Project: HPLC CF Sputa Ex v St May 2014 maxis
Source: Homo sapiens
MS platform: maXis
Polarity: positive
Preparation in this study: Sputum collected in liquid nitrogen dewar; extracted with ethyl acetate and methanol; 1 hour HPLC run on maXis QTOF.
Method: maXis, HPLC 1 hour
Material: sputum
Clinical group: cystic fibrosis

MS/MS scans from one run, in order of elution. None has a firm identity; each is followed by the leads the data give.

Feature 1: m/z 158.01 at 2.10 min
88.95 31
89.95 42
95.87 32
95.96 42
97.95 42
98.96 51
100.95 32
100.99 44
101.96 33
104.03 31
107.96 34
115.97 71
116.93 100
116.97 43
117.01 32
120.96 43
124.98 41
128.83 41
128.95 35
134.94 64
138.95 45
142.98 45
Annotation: Reads as inorganic or metal-containing ion. (p = 0.65)

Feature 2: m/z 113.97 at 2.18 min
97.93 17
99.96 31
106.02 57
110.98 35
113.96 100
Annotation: Reads as inorganic or metal-containing ion. (p = 0.65)

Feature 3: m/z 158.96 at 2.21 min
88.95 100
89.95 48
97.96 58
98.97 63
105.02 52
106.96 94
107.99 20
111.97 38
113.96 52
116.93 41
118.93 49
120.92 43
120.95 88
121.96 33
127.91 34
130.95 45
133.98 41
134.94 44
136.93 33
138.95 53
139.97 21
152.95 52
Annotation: Reads as inorganic or metal-containing ion. (p = 0.65)

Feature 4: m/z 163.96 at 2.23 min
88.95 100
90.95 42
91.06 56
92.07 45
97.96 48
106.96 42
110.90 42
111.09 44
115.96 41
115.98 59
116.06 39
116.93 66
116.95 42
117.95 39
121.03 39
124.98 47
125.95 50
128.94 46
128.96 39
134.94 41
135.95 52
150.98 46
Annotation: Reads as inorganic or metal-containing ion. (p = 0.65)

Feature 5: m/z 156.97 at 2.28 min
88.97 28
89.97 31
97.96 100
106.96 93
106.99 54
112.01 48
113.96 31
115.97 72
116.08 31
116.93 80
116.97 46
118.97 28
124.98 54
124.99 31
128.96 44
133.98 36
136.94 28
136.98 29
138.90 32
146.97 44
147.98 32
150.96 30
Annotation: Reads as inorganic or metal-containing ion. (p = 0.65)

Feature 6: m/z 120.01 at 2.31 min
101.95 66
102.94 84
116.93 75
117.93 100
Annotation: Reads as inorganic or metal-containing ion. (p = 0.65)

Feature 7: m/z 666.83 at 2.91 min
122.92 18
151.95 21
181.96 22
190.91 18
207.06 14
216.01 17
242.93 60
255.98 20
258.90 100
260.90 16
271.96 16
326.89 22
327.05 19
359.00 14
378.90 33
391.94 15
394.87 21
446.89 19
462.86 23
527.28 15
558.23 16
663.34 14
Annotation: Reads as inorganic or metal-containing ion. (p = 0.65)

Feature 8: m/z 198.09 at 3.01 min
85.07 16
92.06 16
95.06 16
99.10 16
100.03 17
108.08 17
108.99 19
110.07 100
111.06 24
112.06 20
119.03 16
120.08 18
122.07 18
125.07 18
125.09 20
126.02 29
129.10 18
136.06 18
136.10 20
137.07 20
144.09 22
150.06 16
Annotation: Tentatively N-Acetylhistidine, CC(=O)NC(Cc1cnc[nH]1)C(=O)O (C8H11N3O3, [M+H]+).

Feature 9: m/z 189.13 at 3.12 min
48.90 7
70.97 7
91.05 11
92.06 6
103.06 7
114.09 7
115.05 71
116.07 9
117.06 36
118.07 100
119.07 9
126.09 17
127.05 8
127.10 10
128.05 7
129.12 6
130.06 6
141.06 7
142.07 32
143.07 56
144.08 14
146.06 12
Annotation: Ion formula probably C8H17N2O3+.

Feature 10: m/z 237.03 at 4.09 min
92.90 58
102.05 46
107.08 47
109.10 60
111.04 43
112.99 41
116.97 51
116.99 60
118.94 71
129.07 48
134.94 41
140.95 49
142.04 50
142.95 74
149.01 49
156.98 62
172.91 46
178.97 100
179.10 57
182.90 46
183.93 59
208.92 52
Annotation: Reads as inorganic or metal-containing ion. (p = 0.65)

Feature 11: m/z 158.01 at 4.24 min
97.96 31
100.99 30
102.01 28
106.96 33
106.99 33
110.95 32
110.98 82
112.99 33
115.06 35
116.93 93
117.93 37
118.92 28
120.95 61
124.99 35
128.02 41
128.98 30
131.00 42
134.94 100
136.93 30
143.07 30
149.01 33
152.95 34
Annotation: Reads as inorganic or metal-containing ion. (p = 0.65)

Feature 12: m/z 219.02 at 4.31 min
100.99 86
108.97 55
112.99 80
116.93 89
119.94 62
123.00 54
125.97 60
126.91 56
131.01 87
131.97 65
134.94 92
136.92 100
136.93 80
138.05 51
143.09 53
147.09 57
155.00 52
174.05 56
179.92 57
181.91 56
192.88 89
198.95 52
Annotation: Reads as inorganic or metal-containing ion. (p = 0.65)

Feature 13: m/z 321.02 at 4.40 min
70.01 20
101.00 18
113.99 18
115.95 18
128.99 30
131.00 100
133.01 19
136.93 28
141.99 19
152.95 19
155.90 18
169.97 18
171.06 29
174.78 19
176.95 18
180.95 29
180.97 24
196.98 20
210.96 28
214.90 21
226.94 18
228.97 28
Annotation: Reads as inorganic or metal-containing ion. (p = 0.65)

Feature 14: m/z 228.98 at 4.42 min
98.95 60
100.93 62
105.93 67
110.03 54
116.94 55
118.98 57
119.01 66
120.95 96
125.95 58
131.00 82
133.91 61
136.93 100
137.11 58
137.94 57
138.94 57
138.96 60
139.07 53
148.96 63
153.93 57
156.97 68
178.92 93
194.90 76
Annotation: Reads as inorganic or metal-containing ion. (p = 0.65)

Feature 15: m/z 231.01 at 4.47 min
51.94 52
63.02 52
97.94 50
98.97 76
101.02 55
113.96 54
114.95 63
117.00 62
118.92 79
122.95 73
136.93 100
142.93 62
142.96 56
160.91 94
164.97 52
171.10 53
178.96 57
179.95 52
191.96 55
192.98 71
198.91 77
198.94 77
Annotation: Reads as inorganic or metal-containing ion. (p = 0.65)

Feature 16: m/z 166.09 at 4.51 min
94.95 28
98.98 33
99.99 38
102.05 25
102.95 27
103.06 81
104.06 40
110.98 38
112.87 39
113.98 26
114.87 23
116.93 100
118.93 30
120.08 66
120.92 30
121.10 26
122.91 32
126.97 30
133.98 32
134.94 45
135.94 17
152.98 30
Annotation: Ion formula probably C9H12NO2+.

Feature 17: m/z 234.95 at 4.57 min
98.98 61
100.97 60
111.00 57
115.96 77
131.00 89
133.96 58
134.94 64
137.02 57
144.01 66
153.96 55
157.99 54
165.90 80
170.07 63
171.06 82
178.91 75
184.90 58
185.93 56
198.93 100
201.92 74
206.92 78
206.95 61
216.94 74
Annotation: Reads as inorganic or metal-containing ion. (p = 0.65)

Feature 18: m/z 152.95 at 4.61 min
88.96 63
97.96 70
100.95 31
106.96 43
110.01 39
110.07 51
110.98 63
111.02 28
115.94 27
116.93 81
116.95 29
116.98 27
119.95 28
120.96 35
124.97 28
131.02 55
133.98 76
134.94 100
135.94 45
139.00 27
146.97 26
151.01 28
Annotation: Ion formula probably C3H6BrO2+.

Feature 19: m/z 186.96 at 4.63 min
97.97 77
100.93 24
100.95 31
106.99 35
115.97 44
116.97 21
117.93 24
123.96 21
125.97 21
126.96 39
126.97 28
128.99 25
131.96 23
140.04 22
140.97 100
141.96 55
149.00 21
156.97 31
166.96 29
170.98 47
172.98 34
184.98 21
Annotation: Reads as inorganic or metal-containing ion. (p = 0.65)

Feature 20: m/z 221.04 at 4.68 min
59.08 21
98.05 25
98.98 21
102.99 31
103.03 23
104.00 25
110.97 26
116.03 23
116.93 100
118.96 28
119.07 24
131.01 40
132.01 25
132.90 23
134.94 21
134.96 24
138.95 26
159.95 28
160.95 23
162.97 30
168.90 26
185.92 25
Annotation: Reads as inorganic or metal-containing ion. (p = 0.65)

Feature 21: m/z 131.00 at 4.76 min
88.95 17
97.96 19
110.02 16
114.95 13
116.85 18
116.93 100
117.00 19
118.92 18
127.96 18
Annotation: Reads as inorganic or metal-containing ion. (p = 0.65)

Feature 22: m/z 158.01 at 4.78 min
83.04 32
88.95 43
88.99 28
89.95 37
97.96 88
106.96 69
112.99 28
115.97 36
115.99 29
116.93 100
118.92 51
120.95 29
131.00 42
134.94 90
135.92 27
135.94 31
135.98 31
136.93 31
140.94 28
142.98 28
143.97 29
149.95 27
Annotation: Reads as inorganic or metal-containing ion. (p = 0.65)
